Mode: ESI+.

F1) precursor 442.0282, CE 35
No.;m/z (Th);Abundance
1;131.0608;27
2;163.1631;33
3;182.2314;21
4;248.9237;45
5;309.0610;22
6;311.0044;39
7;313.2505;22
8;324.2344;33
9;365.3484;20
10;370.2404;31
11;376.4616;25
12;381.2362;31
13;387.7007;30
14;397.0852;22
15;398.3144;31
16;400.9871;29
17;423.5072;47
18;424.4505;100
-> No confident formula. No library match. The spectrum may be mixed. Elutes at 23.9 min.

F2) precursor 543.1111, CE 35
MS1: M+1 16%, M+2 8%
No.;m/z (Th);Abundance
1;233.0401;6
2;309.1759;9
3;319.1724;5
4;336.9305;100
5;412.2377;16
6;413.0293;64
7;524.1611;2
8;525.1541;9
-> Tentative formulas, best first: C22H27N2O10S2+ (score 0.11, explains 74%). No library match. Elutes at 26.1 min.

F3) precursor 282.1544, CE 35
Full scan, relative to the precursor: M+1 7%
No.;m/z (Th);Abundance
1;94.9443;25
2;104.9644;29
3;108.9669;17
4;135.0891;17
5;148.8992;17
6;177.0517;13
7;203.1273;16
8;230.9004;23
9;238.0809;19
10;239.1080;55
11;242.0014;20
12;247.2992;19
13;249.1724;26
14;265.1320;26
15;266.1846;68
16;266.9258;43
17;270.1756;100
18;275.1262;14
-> No confident formula. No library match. Elutes at 28.1 min.

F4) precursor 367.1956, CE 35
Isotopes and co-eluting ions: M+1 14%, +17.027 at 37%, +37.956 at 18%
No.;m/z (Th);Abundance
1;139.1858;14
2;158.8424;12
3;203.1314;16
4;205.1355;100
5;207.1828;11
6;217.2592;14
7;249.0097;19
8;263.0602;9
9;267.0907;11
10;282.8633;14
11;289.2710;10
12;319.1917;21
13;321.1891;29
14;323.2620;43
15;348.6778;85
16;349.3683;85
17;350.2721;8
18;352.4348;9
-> Neutral losses: CH2O2 to 321.1891, CH4S to 319.1917. No confident formula. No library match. Elutes at 28.2 min.

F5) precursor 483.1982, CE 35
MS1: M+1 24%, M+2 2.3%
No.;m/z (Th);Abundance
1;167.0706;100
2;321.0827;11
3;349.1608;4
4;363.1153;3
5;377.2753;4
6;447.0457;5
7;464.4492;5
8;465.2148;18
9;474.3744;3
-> Tentative formulas, best first: C22H31N2O10+ (score 0.08, explains 49%). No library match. Elutes at 29.7 min.

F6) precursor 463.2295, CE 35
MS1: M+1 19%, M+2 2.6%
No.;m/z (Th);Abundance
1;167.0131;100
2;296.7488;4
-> Tentative formulas, best first: C23H36NaO8+ (score 0.14, explains 65%). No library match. Elutes at 29.8 min.

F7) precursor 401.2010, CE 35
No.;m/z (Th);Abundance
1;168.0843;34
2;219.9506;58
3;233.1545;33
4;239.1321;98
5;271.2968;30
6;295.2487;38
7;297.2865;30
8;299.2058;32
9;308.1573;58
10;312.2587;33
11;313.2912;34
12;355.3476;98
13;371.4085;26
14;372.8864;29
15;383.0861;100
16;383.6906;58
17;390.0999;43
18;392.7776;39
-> No confident formula. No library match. The spectrum may be mixed. Elutes at 30.4 min.

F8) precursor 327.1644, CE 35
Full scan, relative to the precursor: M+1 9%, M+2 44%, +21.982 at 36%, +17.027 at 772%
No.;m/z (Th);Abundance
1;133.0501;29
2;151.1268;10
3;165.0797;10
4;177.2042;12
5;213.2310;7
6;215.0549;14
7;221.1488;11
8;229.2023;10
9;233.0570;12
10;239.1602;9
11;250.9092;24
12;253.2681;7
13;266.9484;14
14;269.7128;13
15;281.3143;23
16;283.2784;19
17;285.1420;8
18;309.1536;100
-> Neutral losses: H2O to 309.1536. Tentative formulas, best first: C13H27O9+ (score 0.33, explains 20%). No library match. Elutes at 30.5 min.

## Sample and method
Listed for the study as a whole: Petroselinum crispum, blank sample
Instrument: LTQ-FT (Thermo Fisher Scientific)
Run details: treatment: greenhouse grown, 15N labeled; tissue: shoot; organism: Petroselinum crispum; cultivar: Paramount
Project: LC-MS analysis of parsley
